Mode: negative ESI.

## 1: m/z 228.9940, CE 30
(112.984, 100%) (C2F3O2-)
(182.988, 81%) (C3HF6O2- (CH2O2 lost))
(83.060, 14%)
(68.995, 13%) (CF3-)
(129.872, 12%)
(52.992, 12%)
(151.972, 12%)
Annotation: The ion is C4H3F6O4-. Class: Organooxygen compounds. A better scan would help confirm this. RT 4.9 min.

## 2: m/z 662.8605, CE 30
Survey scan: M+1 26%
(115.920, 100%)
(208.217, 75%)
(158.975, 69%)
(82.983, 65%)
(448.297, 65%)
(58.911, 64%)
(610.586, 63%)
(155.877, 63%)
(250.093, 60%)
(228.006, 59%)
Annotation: Reads as inorganic or metal-containing ion. RT 4.9 min.

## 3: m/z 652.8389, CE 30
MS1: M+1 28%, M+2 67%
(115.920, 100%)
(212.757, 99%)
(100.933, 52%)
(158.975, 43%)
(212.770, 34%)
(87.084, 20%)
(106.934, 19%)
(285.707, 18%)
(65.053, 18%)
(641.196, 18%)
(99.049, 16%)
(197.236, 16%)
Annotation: Reads as inorganic or metal-containing ion. RT 4.9 min.

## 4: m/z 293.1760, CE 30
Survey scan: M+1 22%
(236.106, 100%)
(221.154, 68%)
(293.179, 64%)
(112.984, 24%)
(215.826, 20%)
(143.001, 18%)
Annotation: Tentative formulas, best first: C17H25O4- (58% of fragment height). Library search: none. RT 4.9 min.

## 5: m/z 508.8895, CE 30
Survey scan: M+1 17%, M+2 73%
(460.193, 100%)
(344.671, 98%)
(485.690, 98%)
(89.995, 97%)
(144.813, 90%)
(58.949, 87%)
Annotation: Reads as inorganic or metal-containing ion. RT 4.9 min.

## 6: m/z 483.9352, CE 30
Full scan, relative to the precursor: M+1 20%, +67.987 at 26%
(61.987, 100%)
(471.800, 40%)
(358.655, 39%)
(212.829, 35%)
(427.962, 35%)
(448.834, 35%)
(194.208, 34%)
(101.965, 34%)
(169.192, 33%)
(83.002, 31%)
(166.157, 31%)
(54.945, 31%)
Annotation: Reads as inorganic or metal-containing ion. RT 4.9 min.

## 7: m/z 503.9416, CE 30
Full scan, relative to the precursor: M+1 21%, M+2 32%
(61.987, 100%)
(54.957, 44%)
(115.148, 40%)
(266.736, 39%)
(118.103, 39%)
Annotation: Reads as inorganic or metal-containing ion. RT 4.9 min.

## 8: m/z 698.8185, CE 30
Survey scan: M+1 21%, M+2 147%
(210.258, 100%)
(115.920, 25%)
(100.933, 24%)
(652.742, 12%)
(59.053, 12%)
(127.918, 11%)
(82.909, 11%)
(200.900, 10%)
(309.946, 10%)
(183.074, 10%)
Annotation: Reads as inorganic or metal-containing ion. RT 4.9 min.

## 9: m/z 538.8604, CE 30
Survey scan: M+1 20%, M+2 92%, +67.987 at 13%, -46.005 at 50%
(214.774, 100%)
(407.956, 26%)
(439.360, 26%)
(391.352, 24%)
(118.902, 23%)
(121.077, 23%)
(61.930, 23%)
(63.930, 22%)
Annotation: Reads as inorganic or metal-containing ion. RT 5.0 min.

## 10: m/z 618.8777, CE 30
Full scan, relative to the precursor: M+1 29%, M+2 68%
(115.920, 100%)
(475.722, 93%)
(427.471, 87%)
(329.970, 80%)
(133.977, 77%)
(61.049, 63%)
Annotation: Reads as inorganic or metal-containing ion. RT 5.0 min.

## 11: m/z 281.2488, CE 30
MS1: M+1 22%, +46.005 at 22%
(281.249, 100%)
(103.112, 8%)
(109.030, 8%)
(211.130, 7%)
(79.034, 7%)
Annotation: Best ion formula, uncertain: C18H33O2-. RT 5.0 min.

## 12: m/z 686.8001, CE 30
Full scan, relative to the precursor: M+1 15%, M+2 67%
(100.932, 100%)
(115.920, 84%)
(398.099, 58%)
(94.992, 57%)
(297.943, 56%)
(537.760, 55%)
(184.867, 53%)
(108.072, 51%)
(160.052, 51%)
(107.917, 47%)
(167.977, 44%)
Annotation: Reads as inorganic or metal-containing ion. RT 5.0 min.

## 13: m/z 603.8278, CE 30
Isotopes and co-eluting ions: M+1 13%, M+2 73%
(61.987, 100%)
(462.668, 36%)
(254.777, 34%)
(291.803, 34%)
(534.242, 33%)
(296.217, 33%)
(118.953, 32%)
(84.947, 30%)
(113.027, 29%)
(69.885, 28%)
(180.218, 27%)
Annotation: Reads as inorganic or metal-containing ion. RT 5.0 min.

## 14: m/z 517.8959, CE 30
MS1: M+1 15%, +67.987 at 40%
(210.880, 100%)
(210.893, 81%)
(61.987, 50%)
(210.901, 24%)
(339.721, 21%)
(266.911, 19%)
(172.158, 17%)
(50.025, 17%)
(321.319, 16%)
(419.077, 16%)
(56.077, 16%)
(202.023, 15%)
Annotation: Reads as inorganic or metal-containing ion. RT 5.0 min.

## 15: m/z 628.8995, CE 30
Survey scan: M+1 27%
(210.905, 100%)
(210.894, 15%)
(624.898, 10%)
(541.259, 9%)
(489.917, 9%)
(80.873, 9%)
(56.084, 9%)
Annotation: Reads as inorganic or metal-containing ion. RT 5.0 min.

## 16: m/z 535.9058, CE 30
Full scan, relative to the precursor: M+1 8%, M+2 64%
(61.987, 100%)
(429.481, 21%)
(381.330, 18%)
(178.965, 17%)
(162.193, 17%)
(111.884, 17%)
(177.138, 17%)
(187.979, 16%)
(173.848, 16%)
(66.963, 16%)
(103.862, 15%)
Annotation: Reads as inorganic or metal-containing ion. RT 5.0 min.

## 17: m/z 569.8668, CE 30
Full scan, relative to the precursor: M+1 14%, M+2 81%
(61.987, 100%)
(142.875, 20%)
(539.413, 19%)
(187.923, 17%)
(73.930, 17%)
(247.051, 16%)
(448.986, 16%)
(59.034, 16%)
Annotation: Reads as inorganic or metal-containing ion. RT 5.0 min.

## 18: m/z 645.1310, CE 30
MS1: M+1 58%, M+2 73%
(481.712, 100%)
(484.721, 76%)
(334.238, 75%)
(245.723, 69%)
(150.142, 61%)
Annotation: Reads as inorganic or metal-containing ion. RT 5.0 min.

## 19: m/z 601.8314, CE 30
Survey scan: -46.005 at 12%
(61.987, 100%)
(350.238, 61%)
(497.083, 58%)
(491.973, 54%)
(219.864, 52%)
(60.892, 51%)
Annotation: Reads as inorganic or metal-containing ion. RT 5.0 min.

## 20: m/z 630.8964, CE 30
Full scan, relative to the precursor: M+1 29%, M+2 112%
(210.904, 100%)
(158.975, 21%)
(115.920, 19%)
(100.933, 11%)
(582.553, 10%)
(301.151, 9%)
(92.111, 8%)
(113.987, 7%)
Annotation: Reads as inorganic or metal-containing ion. RT 5.0 min.

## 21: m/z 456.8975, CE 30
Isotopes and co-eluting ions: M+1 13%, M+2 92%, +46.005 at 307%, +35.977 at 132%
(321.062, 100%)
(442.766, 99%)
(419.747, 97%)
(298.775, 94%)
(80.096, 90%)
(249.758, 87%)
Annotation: Reads as inorganic or metal-containing ion. RT 5.0 min.

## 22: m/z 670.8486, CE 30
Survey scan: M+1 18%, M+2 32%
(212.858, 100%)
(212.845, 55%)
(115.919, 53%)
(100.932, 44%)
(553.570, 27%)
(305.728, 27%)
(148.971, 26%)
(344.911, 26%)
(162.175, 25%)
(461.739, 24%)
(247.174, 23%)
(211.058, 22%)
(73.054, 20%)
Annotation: Reads as inorganic or metal-containing ion. RT 5.0 min.

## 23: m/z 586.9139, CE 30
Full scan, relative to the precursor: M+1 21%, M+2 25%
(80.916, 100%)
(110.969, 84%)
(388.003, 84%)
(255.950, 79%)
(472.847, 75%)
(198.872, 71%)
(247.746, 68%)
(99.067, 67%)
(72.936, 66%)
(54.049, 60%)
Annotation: Reads as inorganic or metal-containing ion. RT 5.1 min.

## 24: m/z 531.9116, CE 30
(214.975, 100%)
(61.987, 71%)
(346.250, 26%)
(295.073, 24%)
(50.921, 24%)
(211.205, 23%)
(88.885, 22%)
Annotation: Reads as inorganic or metal-containing ion. RT 5.1 min.

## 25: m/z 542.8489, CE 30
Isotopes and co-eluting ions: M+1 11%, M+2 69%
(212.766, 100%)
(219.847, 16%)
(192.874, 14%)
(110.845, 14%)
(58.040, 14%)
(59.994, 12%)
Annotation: Reads as inorganic or metal-containing ion. RT 5.1 min.

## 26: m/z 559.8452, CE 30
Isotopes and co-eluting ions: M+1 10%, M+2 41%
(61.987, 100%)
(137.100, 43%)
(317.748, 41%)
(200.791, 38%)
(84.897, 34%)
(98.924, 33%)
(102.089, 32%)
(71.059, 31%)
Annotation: Reads as inorganic or metal-containing ion. RT 5.1 min.

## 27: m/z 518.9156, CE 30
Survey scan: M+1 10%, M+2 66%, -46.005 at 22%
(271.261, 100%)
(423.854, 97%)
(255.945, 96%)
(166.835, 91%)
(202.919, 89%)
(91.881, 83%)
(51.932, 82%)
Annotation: Reads as inorganic or metal-containing ion. RT 5.1 min.

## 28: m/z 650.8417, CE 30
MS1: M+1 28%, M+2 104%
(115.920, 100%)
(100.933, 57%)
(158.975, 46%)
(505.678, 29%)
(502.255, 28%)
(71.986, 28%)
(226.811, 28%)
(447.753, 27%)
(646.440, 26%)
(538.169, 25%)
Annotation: Reads as inorganic or metal-containing ion. RT 5.1 min.

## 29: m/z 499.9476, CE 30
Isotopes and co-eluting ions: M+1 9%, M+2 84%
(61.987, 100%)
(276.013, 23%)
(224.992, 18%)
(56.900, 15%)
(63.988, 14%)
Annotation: Reads as inorganic or metal-containing ion. RT 5.1 min.

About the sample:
Mass spectrometer: Thermo Q Exactive HF-X Orbitrap
Preparation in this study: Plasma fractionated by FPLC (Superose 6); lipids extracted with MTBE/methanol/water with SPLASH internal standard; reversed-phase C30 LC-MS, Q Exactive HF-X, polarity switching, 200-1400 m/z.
Run type: pooled QC
Method: reversed phase C30, polarity switching
Sample metadata: sample source: Plasma VLDL Fraction; sec fraction: QC Pool; chromatography: Reversed phase; Thermo Accucore C30 (150 x 2.1 mm, 2.6 µm)
Data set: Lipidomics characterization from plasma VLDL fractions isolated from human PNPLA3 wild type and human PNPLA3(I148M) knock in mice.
